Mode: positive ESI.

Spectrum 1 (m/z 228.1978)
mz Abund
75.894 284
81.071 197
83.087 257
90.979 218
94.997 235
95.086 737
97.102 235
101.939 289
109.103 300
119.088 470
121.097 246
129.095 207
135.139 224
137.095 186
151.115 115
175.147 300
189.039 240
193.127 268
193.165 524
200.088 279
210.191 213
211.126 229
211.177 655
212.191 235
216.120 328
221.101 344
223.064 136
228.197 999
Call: Composition C13H26NO2+; not identified further. Some main peaks are unassigned, so the spectrum may be mixed. Retention time: 4.5 min.

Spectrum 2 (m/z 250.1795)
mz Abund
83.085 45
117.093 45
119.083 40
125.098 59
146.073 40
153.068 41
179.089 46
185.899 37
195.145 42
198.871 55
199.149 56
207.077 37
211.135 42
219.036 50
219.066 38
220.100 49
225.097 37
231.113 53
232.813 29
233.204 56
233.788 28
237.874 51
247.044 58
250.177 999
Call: Composition C13H25NNaO2+; not identified further. This ion alone may not settle the call. Retention time: 4.5 min.

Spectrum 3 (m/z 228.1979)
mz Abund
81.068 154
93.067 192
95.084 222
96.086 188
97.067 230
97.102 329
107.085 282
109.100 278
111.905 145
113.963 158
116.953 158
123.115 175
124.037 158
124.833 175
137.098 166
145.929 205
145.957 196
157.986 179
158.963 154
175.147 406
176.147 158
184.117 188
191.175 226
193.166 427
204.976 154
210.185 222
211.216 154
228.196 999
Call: Composition C13H26NO2+; not identified further. Some main peaks are unassigned, so the spectrum may be mixed. Retention time: 4.5 min.

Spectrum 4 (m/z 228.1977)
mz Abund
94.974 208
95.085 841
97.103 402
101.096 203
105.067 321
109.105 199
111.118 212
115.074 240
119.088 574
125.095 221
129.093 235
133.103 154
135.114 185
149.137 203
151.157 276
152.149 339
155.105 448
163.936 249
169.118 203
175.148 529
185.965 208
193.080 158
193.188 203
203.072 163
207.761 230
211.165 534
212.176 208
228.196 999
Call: Composition C13H26NO2+; not identified further. Retention time: 4.5 min.

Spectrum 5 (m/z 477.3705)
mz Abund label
89.053 70
111.073 74
115.031 60
124.088 74
133.110 64
134.966 60
146.090 72
184.068 68
213.140 60
231.144 66
245.125 67
250.177 999 C13H25NNaO2+
251.177 165
307.168 62
320.186 59
333.202 68 C18H30NaO4+
341.101 60
343.191 91
380.912 59
403.219 72
412.113 71
430.206 64
453.244 87
457.271 70
460.360 63
470.223 71
474.247 66
475.386 59
Call: Likely 1-(heptan-2-ylamino)cyclopentane-1-carboxylic acid, CCCCCC(C)NC1(C(=O)O)CCCC1 (C13H25NO2, [2M+Na]+). This ion alone may not settle the call. (p = 0.74). Retention time: 4.5 min.

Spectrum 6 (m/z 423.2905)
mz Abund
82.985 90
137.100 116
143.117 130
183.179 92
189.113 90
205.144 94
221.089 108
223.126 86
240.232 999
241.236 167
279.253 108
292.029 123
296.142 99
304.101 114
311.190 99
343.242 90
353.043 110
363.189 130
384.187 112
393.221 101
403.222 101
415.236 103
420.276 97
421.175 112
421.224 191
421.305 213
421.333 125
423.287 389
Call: [M+H]+ of C20H42N2O5S; probably CCCCCCCCCCCC(=O)NCCC[N+](C)(C)CC(O)CS(=O)(=O)[O-] or a near isomer. Retention time: 4.7 min.

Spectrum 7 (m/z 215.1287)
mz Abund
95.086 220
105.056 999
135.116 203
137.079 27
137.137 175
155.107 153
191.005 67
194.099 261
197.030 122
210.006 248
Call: Low-mass fragments fit 155.107 C9H15O2+, 135.116 C10H15+, 95.086 C7H11+. Retention time: 4.8 min.

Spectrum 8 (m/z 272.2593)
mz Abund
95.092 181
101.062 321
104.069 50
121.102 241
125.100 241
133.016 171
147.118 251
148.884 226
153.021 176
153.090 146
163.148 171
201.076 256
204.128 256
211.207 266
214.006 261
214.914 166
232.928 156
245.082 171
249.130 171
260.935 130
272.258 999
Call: Ion formula probably C16H34NO2+. A better scan would help confirm this. Some main peaks are unassigned, so the spectrum may be mixed. Retention time: 4.9 min.

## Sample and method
Sample origin: Homo sapiens
Acquired on: maXis
Run details: method: C18 reverse phase, ESI positive, maXis; material: mobile phone surface swab; extract: ethanol-water (1:1)
Project: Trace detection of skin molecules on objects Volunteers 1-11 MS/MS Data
Keywords: proteomics
